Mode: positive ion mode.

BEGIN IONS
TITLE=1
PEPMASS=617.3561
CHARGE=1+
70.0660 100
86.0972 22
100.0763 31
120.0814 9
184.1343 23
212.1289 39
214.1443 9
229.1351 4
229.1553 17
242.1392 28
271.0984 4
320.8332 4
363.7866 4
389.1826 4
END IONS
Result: Ion formula probably C32H49N4O8+. (p = 0.80). It comes off at 9.6 min.
Candidates for C32H48N4O8 [M+H]+, with the chance of each: CC1CN(C(C)COC(=O)CCC(=O)O)C(=O)Cc2cc(NC(=O)CCN3CCOCC3)ccc2OC1CN(C)CC1CC1 (in silico) 4%; CC(NC(=O)CCCCCCCCCCC(=O)O)C(=O)NC(C)C(=O)N1CCCC1C(=O)NC(Cc1ccccc1)C(=O)O 3%; CCCCCCCCCCCC(=O)NCC(=O)N1CCCC1C(=O)NC(CC(=O)O)C(=O)NC(Cc1ccccc1)C(=O)O (in silico) 3%; not listed 90%
Peak assignments: 389.1826 = C19H25N4O5+; 242.1392 = C12H20NO4+; 229.1553 = C11H21N2O3+; 229.1351 = C14H17N2O+; 214.1443 = C11H20NO3+; 212.1289 = C11H18NO3+; 184.1343 = C10H18NO2+; 120.0814 = C8H10N+; 100.0763 = C5H10NO+; 86.0972 = C5H12N+; 70.0660 = C4H8N+

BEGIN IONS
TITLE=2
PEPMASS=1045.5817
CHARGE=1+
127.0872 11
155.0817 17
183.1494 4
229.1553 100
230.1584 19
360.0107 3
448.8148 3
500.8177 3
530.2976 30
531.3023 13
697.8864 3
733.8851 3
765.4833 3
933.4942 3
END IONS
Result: Low-mass fragments fit 155.0817 C7H11N2O2+, 127.0872 C6H11N2O+. Formula: undetermined. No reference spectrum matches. It comes off at 9.4 min.

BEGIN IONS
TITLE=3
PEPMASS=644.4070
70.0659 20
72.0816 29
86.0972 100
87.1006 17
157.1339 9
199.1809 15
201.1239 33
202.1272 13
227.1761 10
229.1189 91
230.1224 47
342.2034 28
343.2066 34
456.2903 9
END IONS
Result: C30H55N6O9+; most likely C30H54N6O9 as [M+H]+. No structure assigned. The selected precursor is its M+1 isotope peak. (p = 0.83). It comes off at 10.4 min.

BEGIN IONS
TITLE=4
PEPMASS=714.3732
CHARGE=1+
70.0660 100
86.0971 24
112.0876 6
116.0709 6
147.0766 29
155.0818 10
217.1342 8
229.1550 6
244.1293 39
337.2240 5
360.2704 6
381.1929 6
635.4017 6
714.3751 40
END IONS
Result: Low-mass fragments fit 155.0818 C7H11N2O2+, 147.0766 C5H11N2O3+, 116.0709 C5H10NO2+, 112.0876 C5H10N3+, 86.0971 C5H12N+. Formula: undetermined. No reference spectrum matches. It comes off at 9.7 min.

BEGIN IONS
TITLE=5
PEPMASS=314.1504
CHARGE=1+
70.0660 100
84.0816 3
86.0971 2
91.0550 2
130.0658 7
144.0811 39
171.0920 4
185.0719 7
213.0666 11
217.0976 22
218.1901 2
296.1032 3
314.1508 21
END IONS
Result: [M+H]+ of C17H19N3O3; a weak lead is O=C(O)C1Cc2c([nH]c3ccccc23)CN1C(=O)C1CCCN1 or something close to it. (p = 0.52). It comes off at 10.4 min.
Candidates for C17H19N3O3 [M+H]+, with the chance of each: O=C(O)C1Cc2c([nH]c3ccccc23)CN1C(=O)C1CCCN1 40%; not listed 60%
Peak assignments: 314.1508 = C17H20N3O3+ (precursor); 217.0976 = C12H13N2O2+ loss of C5H7NO; 213.0666 = C12H9N2O2+; 185.0719 = C11H9N2O+; 171.0920 = C11H11N2+; 144.0811 = C10H10N+; 130.0658 = C9H8N+; 70.0660 = C4H8N+

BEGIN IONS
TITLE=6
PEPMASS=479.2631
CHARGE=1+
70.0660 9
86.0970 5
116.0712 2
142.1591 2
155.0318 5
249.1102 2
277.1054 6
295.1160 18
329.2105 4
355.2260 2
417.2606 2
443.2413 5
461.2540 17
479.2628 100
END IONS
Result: Precursor loses H2O to 461.2540, 2 H2O to 443.2413. Low-mass fragments fit 142.1591 C9H20N+, 116.0712 C5H10NO2+, 86.0970 C5H12N+. Formula: undetermined. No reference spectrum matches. It comes off at 10.6 min.

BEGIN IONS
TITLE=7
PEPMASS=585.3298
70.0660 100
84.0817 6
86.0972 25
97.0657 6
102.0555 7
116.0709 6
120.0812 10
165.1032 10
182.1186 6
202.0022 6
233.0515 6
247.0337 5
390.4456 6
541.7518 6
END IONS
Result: Low-mass fragments fit 165.1032 C9H13N2O+, 120.0812 C8H10N+, 116.0709 C5H10NO2+, 102.0555 C4H8NO2+, 86.0972 C5H12N+. Formula: undetermined. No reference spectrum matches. It comes off at 9.6 min.

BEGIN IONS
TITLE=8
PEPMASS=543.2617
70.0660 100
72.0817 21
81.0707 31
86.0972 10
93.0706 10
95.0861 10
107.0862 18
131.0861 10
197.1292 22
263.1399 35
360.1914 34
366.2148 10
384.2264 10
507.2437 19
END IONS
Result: Low-mass fragments fit 131.0861 C10H11+, 107.0862 C8H11+, 95.0861 C7H11+, 93.0706 C7H9+, 86.0972 C5H12N+, 81.0707 C6H9+. Formula: undetermined. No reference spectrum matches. It comes off at 10.7 min.

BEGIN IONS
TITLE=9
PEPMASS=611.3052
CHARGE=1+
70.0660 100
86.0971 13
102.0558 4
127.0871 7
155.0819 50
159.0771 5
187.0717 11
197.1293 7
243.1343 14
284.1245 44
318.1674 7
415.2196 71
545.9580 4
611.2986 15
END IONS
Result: Low-mass fragments fit 159.0771 C6H11N2O3+, 155.0819 C7H11N2O2+, 127.0871 C6H11N2O+, 86.0971 C5H12N+. Formula: undetermined. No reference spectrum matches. It comes off at 9.2 min.

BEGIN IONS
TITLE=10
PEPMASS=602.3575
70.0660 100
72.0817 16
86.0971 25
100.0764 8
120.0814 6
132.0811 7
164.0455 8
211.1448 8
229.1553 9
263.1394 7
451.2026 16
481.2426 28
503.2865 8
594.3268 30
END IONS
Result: Low-mass fragments fit 164.0455 C7H6N3O2+, 132.0811 C9H10N+, 120.0814 C8H10N+, 100.0764 C5H10NO+, 86.0971 C5H12N+. Formula: undetermined. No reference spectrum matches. It comes off at 9.6 min.

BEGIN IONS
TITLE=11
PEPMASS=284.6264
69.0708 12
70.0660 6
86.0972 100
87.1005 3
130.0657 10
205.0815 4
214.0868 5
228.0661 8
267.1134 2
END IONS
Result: Formula: undetermined. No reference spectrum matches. It comes off at 9.3 min.

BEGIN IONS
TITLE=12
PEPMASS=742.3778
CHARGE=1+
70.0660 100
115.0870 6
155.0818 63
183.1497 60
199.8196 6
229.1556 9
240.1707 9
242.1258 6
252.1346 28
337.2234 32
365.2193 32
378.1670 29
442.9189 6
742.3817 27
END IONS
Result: Low-mass fragments fit 155.0818 C7H11N2O2+, 115.0870 C5H11N2O+. Formula: undetermined. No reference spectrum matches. It comes off at 10.0 min.

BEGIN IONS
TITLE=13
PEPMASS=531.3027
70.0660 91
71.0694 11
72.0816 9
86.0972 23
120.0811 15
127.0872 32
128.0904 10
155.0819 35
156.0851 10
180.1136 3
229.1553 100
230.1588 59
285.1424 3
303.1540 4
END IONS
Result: C27H40N5O6+; most likely C27H39N5O6 as [M+H]+. No structure assigned. Likely class: Polypeptides. The selected precursor is its M+1 isotope peak. (p = 0.92). It comes off at 9.9 min.

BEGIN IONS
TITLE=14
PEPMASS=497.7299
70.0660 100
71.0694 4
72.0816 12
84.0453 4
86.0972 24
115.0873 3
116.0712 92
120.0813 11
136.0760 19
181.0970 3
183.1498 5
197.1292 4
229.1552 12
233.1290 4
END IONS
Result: Low-mass fragments fit 136.0760 C8H10NO+, 120.0813 C8H10N+, 116.0712 C5H10NO2+, 86.0972 C5H12N+. Formula: undetermined. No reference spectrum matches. It comes off at 9.7 min.

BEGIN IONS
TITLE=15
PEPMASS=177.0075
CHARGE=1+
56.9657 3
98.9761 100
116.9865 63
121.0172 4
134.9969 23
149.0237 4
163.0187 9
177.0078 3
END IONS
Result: Reads as calcium adduct ion (CaC4H9O5+). (p = 0.91). It comes off at 10.7 min.

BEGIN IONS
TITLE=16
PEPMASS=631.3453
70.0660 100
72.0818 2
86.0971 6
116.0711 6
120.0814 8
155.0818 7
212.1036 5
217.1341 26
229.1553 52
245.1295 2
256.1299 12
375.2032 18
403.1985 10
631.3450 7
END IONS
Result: Low-mass fragments fit 155.0818 C7H11N2O2+, 120.0814 C8H10N+, 116.0711 C5H10NO2+, 86.0971 C5H12N+. Formula: undetermined. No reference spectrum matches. It comes off at 9.6 min.

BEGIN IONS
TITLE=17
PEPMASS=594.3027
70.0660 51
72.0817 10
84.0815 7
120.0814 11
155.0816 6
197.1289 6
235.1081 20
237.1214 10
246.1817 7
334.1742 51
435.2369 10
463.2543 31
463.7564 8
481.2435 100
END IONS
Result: Low-mass fragments fit 155.0816 C7H11N2O2+, 120.0814 C8H10N+, 84.0815 C5H10N+. Formula: undetermined. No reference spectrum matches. It comes off at 9.2 min.

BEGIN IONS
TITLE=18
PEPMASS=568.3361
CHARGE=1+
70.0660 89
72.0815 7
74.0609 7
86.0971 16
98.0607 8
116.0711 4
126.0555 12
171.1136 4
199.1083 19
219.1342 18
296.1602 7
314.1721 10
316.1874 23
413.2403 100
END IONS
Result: Ion formula probably C27H46N5O8+. (p = 0.57). It comes off at 10.0 min.
Peak assignments: 413.2403 = C19H33N4O6+; 316.1874 = C14H26N3O5+; 314.1721 = C14H24N3O5+; 219.1342 = C9H19N2O4+; 199.1083 = C9H15N2O3+; 171.1136 = C8H15N2O2+; 126.0555 = C6H8NO2+; 116.0711 = C5H10NO2+; 98.0607 = C5H8NO+; 86.0971 = C5H12N+; 74.0609 = C3H8NO+; 72.0815 = C4H10N+; 70.0660 = C4H8N+

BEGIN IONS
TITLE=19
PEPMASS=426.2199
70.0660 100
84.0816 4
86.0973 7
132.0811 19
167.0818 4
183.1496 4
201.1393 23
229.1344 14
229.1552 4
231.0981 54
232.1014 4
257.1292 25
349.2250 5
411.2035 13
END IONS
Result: Low-mass fragments fit 132.0811 C9H10N+, 86.0973 C5H12N+. Formula: undetermined. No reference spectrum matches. It comes off at 10.4 min.

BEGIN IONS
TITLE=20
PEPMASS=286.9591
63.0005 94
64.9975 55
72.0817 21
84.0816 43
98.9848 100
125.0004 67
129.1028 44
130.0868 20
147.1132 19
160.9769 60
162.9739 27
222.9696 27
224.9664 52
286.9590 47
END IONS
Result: Low-mass fragments fit 84.0816 C5H10N+. Formula: undetermined. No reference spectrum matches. It comes off at 10.2 min.

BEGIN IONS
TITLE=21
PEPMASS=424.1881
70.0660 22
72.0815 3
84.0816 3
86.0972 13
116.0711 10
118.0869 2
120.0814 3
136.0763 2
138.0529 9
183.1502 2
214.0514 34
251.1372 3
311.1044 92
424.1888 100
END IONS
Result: C18H31N3NaO5S+; most likely C18H31N3O5S as [M+Na]+. No structure assigned. Likely class: Carboxylic acids and derivatives. (p = 0.87). It comes off at 9.7 min.
Peak assignments: 424.1888 = C18H31N3NaO5S+ (precursor); 311.1044 = C12H20N2NaO4S+; 138.0529 = C5H9NNaO2+; 116.0711 = C5H10NO2+; 86.0972 = C5H12N+; 70.0660 = C4H8N+

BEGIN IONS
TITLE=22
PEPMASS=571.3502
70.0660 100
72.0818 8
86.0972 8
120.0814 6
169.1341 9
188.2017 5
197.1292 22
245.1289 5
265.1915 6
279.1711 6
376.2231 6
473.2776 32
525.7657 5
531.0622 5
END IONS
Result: Ion formula probably C31H47N4O6+. (p = 0.61). It comes off at 9.6 min.
Peak assignments: 473.2776 = C25H37N4O5+ loss of C6H10O; 279.1711 = C15H23N2O3+; 265.1915 = C15H25N2O2+; 245.1289 = C14H17N2O2+; 197.1292 = C10H17N2O2+; 188.2017 = C11H26NO+; 169.1341 = C9H17N2O+; 120.0814 = C8H10N+; 86.0972 = C5H12N+; 72.0818 = C4H10N+; 70.0660 = C4H8N+

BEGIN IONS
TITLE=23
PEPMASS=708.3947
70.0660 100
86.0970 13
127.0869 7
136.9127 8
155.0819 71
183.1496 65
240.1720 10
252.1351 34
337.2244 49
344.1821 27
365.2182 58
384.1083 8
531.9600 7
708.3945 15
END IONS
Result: Low-mass fragments fit 155.0819 C7H11N2O2+, 127.0869 C6H11N2O+, 86.0970 C5H12N+. Formula: undetermined. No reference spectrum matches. It comes off at 10.0 min.

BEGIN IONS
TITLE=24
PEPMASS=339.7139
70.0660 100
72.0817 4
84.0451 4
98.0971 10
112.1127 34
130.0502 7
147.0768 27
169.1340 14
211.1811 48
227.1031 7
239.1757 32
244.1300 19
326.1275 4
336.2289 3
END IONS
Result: Low-mass fragments fit 130.0502 C5H8NO3+, 112.1127 C7H14N+, 98.0971 C6H12N+. Formula: undetermined. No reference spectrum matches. It comes off at 10.7 min.

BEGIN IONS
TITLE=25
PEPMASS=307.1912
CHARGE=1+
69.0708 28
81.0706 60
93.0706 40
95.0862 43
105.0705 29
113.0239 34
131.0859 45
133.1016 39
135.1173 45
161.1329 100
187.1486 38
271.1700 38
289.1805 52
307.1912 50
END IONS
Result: Precursor loses H2O to 289.1805, 2 H2O to 271.1700, C6H10O4 to 161.1329. Low-mass fragments fit 161.1329 C12H17+, 135.1173 C10H15+, 133.1016 C10H13+, 131.0859 C10H11+, 113.0239 C5H5O3+, 105.0705 C8H9+, 95.0862 C7H11+, 93.0706 C7H9+, 81.0706 C6H9+. Formula: undetermined. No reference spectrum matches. It comes off at 9.5 min.

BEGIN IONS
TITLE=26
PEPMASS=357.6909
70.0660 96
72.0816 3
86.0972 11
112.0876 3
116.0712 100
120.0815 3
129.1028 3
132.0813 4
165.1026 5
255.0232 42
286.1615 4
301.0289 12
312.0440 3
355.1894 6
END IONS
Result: Low-mass fragments fit 116.0712 C5H10NO2+, 86.0972 C5H12N+. Formula: undetermined. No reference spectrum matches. It comes off at 9.9 min.

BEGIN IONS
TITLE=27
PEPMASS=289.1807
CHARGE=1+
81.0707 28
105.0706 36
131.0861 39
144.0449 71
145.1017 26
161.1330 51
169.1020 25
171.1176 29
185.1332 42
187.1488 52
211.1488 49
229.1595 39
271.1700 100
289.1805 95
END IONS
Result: Precursor loses H2O to 271.1700, C2H4O2 to 229.1595. Low-mass fragments fit 171.1176 C13H15+, 169.1020 C13H13+, 161.1330 C12H17+, 145.1017 C11H13+, 131.0861 C10H11+, 105.0706 C8H9+. Formula: undetermined. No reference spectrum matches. It comes off at 9.5 min.

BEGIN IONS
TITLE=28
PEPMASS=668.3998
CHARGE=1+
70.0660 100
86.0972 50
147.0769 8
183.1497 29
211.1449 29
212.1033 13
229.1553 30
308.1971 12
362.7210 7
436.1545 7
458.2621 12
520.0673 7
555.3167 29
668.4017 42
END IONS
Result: [M+H]+ of C31H53N7O9; a weak lead is CCC(C)C(N)C(=O)N1CCCC1C(=O)N1CCCC1C(=O)NC(CC(C)C)C(=O)NC(C(=O)NC(CCC(N)=O)C(=O)O)C(C)O or something close to it. Likely class: Polypeptides. (p = 0.51). It comes off at 10.0 min.
Candidates for C31H53N7O9 [M+H]+, with the chance of each: CCC(C)C(N)C(=O)N1CCCC1C(=O)N1CCCC1C(=O)NC(CC(C)C)C(=O)NC(C(=O)NC(CCC(N)=O)C(=O)O)C(C)O 18%; not listed 82%
Peak assignments: 668.4017 = C31H54N7O9+ (precursor); 555.3167 = C25H43N6O8+; 458.2621 = C20H36N5O7+; 229.1553 = C11H21N2O3+; 212.1033 = C9H14N3O3+; 211.1449 = C11H19N2O2+; 183.1497 = C10H19N2O+; 147.0769 = C5H11N2O3+; 86.0972 = C5H12N+; 70.0660 = C4H8N+

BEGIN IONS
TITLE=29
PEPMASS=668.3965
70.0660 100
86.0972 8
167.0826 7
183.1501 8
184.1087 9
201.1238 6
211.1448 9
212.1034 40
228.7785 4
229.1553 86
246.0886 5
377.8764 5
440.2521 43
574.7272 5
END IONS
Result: [M+H]+ of C31H53N7O9; a weak lead is CCC(C)C(N)C(=O)N1CCCC1C(=O)N1CCCC1C(=O)NC(CC(C)C)C(=O)NC(C(=O)NC(CCC(N)=O)C(=O)O)C(C)O or something close to it. Likely class: Polypeptides. (p = 0.52). It comes off at 9.3 min.
Peak assignments: 440.2521 = C20H34N5O6+; 246.0886 = C12H12N3O3+; 229.1553 = C11H21N2O3+; 212.1034 = C9H14N3O3+; 211.1448 = C11H19N2O2+; 201.1238 = C9H17N2O3+; 184.1087 = C8H14N3O2+; 183.1501 = C10H19N2O+; 167.0826 = C8H11N2O2+; 86.0972 = C5H12N+; 70.0660 = C4H8N+

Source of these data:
Organism: Bacillus amyloliquefaciens
Instrument: Q Exactive
Preparation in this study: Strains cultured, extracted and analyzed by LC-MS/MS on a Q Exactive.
This injection: strain: GZYCT-4
Title: Tiny Earth JGI strains Batch 1
Repository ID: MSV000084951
